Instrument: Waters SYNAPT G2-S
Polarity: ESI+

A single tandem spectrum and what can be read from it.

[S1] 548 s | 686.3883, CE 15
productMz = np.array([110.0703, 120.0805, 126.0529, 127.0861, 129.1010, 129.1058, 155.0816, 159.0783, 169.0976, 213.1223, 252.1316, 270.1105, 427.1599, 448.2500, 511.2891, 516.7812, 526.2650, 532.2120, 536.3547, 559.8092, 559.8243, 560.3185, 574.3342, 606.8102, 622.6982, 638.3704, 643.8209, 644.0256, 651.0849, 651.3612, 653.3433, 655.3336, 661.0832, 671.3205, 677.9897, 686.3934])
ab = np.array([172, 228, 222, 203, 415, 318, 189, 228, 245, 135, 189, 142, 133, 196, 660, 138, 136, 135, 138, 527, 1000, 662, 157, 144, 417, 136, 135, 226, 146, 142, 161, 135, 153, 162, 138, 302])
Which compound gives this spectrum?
By mass alone: 169.0976 C8H13N2O2+, 155.0816 C7H11N2O2+, 120.0805 C8H10N+. Commonly read as 120.0805 (phenylalanine immonium), though other structures fit. The spectrum may be mixed.
